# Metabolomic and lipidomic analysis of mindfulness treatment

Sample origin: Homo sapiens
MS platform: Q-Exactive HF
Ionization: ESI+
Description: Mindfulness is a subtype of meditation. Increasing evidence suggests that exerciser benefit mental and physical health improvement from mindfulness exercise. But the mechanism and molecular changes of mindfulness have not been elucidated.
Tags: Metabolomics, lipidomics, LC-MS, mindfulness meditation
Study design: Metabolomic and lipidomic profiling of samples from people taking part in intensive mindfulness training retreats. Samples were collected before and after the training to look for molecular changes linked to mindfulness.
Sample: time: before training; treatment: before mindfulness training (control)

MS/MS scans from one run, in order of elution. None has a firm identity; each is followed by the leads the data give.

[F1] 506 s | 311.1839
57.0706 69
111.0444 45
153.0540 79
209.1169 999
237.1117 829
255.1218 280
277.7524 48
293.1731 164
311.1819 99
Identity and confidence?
C17H27O5+; most likely C17H26O5 as [M+H]+. No structure assigned.
Peak formulas, by exact mass: 311.1819 = precursor; 237.1117 = C13H17O4+ (C4H10O lost); 209.1169 = C12H17O3+ (C5H10O2 lost); 153.0540 = C8H9O3+ (C9H18O2 lost); 111.0444 = C6H7O2+; 57.0706 = C4H9+

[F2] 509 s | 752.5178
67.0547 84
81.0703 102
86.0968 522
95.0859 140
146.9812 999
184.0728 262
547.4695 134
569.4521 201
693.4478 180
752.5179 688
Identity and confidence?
Tentative composition C40H76NNaO8P+.
Peak formulas, by exact mass: 752.5179 = precursor; 693.4478 = C37H67NaO8P+ (C3H9N lost); 569.4521 = C35H62NaO4+ (C5H14NO4P lost); 547.4695 = C33H64NaO4+; 146.9812 = C2H5NaO4P+; 95.0859 = C7H11+; 86.0968 = C5H12N+; 81.0703 = C6H9+; 67.0547 = C5H7+

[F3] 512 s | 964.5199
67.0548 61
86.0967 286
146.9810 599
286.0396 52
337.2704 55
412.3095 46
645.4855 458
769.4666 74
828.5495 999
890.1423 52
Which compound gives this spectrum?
Fragments with one fitting formula: 86.0967 C5H12N+, 67.0548 C5H7+. No confident formula. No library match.

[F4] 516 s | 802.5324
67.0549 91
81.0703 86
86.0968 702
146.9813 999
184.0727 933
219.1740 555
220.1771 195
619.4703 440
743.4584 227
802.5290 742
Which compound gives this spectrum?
Fragments with one fitting formula: 86.0968 C5H12N+, 81.0703 C6H9+, 67.0549 C5H7+. No confident formula. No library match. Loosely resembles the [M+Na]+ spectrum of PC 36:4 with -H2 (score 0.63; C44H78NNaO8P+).

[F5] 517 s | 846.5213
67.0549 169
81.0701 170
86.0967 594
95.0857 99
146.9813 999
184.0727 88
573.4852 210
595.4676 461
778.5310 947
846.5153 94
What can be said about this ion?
Fragments with one fitting formula: 95.0857 C7H11+, 86.0967 C5H12N+, 81.0701 C6H9+, 67.0549 C5H7+. No confident formula. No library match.

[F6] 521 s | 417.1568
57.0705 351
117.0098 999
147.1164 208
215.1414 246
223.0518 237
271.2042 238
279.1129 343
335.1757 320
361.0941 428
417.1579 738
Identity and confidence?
Tentatively CC(C)(C)c1ccc(OP2OCC3(COP(O)OC3)CO2)c(C(C)(C)C)c1 (C19H30O6P2, [M+H]+).
Chance of each structure for C19H30O6P2 [M+H]+: CC(C)(C)c1ccc(OP2OCC3(COP(O)OC3)CO2)c(C(C)(C)C)c1 (0.63); none of these (0.37)
Peak formulas, by exact mass: 417.1579 = precursor; 279.1129 = C8H25O6P2+ (C11H6 lost); 223.0518 = C11H12O3P+ (C8H19O3P lost); 147.1164 = C11H15+; 57.0705 = C4H9+

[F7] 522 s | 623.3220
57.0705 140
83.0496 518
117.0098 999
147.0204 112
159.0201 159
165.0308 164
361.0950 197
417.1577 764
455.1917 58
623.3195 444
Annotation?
Fragments with one fitting formula: 83.0496 C5H7O+, 57.0705 C4H9+. No confident formula. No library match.

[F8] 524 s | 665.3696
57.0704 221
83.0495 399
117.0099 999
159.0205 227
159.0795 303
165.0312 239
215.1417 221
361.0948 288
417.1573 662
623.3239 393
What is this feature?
Precursor loses C3H6 to 623.3239. Fragments with one fitting formula: 83.0495 C5H7O+, 57.0704 C4H9+. No confident formula. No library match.

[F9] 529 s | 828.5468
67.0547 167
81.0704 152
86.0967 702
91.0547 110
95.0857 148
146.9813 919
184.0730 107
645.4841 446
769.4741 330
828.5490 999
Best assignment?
C46H80NNaO8P+; most likely C46H80NO8P as [M+Na]+. No structure assigned.
Peak formulas, by exact mass: 828.5490 = precursor; 146.9813 = C2H5NaO4P+; 95.0857 = C7H11+; 91.0547 = C7H7+; 86.0967 = C5H12N+; 81.0704 = C6H9+; 67.0547 = C5H7+

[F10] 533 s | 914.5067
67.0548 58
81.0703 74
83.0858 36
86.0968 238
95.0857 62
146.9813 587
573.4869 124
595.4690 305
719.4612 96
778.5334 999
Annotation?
Fragments with one fitting formula: 95.0857 C7H11+, 86.0968 C5H12N+, 81.0703 C6H9+, 67.0548 C5H7+. No confident formula. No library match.

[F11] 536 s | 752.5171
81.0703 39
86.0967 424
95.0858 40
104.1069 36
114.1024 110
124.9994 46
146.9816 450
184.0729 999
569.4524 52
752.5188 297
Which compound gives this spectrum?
Tentative composition C40H76NNaO8P+. Class: Glycerophospholipids.
Peak formulas, by exact mass: 752.5188 = precursor; 146.9816 = C2H5NaO4P+; 86.0967 = C5H12N+

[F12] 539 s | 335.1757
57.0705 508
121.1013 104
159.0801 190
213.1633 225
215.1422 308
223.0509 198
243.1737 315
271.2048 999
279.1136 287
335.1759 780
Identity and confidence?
Precursor loses C4H8 to 279.1136. Fragments with one fitting formula: 121.1013 C9H13+, 57.0705 C4H9+. No confident formula. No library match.

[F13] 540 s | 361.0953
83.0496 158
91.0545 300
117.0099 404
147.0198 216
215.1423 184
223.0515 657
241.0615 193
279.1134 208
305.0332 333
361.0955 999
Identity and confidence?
Likely calcium adduct ion: CaC17H21O6+.

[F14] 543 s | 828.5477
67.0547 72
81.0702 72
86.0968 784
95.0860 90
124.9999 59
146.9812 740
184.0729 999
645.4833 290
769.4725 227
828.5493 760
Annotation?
Tentative composition C46H80NNaO8P+.
Peak formulas, by exact mass: 828.5493 = precursor; 146.9812 = C2H5NaO4P+; 95.0860 = C7H11+; 86.0968 = C5H12N+; 81.0702 = C6H9+; 67.0547 = C5H7+

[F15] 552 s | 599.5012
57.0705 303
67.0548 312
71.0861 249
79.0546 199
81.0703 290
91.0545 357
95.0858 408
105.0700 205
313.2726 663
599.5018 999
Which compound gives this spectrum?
Tentative composition C39H67O4+.
Peak formulas, by exact mass: 599.5018 = precursor; 105.0700 = C8H9+; 95.0858 = C7H11+; 91.0545 = C7H7+; 81.0703 = C6H9+; 79.0546 = C6H7+; 71.0861 = C5H11+; 67.0548 = C5H7+; 57.0705 = C4H9+

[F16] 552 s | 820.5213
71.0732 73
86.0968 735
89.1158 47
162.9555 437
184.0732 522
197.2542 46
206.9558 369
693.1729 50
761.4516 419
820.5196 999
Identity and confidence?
Precursor loses C3H9N to 761.4516. Fragments with one fitting formula: 86.0968 C5H12N+. No confident formula. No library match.

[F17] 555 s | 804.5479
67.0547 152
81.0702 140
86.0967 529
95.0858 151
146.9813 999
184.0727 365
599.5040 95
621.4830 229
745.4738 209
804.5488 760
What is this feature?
Tentative composition C44H80NNaO8P+. Class: Glycerophospholipids.
Peak formulas, by exact mass: 804.5488 = precursor; 599.5040 = C39H67O4+; 146.9813 = C2H5NaO4P+; 95.0858 = C7H11+; 86.0967 = C5H12N+; 81.0702 = C6H9+; 67.0547 = C5H7+

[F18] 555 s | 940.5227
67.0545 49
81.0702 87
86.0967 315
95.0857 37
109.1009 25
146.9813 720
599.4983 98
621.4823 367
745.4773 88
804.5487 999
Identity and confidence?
Fragments with one fitting formula: 86.0967 C5H12N+, 81.0702 C6H9+. No confident formula. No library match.

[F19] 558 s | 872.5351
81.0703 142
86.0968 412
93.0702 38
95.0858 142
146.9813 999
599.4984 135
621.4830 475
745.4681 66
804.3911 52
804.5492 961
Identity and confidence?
Fragments with one fitting formula: 95.0858 C7H11+, 86.0968 C5H12N+, 81.0703 C6H9+. No confident formula. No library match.

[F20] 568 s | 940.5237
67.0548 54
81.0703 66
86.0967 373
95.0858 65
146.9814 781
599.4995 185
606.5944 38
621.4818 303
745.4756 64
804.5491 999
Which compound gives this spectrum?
Fragments with one fitting formula: 95.0858 C7H11+, 86.0967 C5H12N+, 81.0703 C6H9+, 67.0548 C5H7+. No confident formula. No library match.

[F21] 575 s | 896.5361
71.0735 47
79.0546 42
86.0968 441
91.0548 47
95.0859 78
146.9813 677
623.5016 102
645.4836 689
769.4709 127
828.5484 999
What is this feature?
Fragments with one fitting formula: 95.0859 C7H11+, 86.0968 C5H12N+. No confident formula. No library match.

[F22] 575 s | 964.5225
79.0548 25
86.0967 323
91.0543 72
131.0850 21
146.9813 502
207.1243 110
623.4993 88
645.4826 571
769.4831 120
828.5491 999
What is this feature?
Fragments with one fitting formula: 91.0543 C7H7+, 86.0967 C5H12N+. No confident formula. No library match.

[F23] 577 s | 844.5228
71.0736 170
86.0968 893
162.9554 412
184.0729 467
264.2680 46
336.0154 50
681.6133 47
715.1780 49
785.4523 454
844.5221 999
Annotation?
Precursor loses C3H9N to 785.4523. Fragments with one fitting formula: 86.0968 C5H12N+. No confident formula. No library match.

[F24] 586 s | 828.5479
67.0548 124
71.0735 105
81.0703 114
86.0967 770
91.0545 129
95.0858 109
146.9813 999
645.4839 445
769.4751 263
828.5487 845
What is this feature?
C46H80NNaO8P+; most likely C46H80NO8P as [M+Na]+. No structure assigned. Class: Glycerophospholipids.
Peak formulas, by exact mass: 828.5487 = precursor; 146.9813 = C2H5NaO4P+; 95.0858 = C7H11+; 91.0545 = C7H7+; 86.0967 = C5H12N+; 81.0703 = C6H9+; 67.0548 = C5H7+

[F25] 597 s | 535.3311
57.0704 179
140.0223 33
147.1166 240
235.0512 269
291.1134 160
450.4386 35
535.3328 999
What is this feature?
Tentative composition C34H48O3P+. Class: Benzene and substituted derivatives.
Chance of each structure for C34H47O3P [M+H]+: bis(2,4-ditert-butylphenyl) phenyl phosphite, CC(C)(C)c1ccc(OP(Oc2ccccc2)Oc2ccc(C(C)(C)C)cc2C(C)(C)C)c(C(C)(C)C)c1 (0.19); none of these (0.81)
Peak formulas, by exact mass: 535.3328 = precursor; 235.0512 = C12H12O3P+; 147.1166 = C11H15+; 57.0704 = C4H9+

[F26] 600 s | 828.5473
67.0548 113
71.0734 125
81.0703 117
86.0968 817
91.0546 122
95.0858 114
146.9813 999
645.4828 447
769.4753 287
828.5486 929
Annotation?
C46H80NNaO8P+; most likely C46H80NO8P as [M+Na]+. No structure assigned. Class: Glycerophospholipids.
Peak formulas, by exact mass: 828.5486 = precursor; 769.4753 = C43H71NaO8P+ (C3H9N lost); 645.4828 = C34H71NaO7P+ (C12H9NO lost); 146.9813 = C2H5NaO4P+; 95.0858 = C7H11+; 91.0546 = C7H7+; 86.0968 = C5H12N+; 81.0703 = C6H9+; 67.0548 = C5H7+

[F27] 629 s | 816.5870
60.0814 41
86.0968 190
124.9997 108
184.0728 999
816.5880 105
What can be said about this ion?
Tentative composition C46H84NNaO7P+. Class: Glycerophospholipids.
Peak formulas, by exact mass: 816.5880 = precursor; 86.0968 = C5H12N+; 60.0814 = C3H10N+

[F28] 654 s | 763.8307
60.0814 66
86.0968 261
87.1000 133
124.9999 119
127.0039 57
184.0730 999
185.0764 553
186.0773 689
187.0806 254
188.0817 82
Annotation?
Fragments with one fitting formula: 86.0968 C5H12N+, 60.0814 C3H10N+. No confident formula. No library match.

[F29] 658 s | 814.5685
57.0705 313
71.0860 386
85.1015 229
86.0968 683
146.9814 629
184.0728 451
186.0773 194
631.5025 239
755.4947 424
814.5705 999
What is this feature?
Likely the lipid PC O-38:6 (C46H82NO7P, [M+Na]+).
Peak formulas, by exact mass: 814.5705 = precursor; 146.9814 = C2H5NaO4P+; 86.0968 = C5H12N+; 85.1015 = C6H13+; 71.0860 = C5H11+; 57.0705 = C4H9+

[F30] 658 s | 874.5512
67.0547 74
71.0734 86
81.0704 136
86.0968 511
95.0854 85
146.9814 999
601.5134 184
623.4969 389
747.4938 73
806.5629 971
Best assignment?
Fragments with one fitting formula: 95.0854 C7H11+, 86.0968 C5H12N+, 81.0704 C6H9+, 67.0547 C5H7+. No confident formula. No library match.

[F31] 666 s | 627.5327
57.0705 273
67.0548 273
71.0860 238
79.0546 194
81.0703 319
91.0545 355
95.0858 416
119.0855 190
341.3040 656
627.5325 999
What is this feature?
Tentative composition C41H71O4+.
Peak formulas, by exact mass: 627.5325 = precursor; 341.3040 = C21H41O3+; 119.0855 = C9H11+; 95.0858 = C7H11+; 91.0545 = C7H7+; 81.0703 = C6H9+; 79.0546 = C6H7+; 71.0860 = C5H11+; 67.0548 = C5H7+; 57.0705 = C4H9+

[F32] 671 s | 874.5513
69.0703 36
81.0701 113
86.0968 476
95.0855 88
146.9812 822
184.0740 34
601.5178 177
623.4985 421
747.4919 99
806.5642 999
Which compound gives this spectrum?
Fragments with one fitting formula: 95.0855 C7H11+, 86.0968 C5H12N+, 81.0701 C6H9+. No confident formula. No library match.

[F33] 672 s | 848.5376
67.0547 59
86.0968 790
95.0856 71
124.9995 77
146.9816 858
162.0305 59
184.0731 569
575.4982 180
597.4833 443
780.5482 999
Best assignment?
Fragments with one fitting formula: 95.0856 C7H11+, 86.0968 C5H12N+, 67.0547 C5H7+. No confident formula. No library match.

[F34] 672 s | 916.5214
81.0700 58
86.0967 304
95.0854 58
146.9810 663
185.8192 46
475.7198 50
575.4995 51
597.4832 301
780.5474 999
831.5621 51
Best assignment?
Fragments with one fitting formula: 95.0854 C7H11+, 86.0967 C5H12N+, 81.0700 C6H9+. No confident formula. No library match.
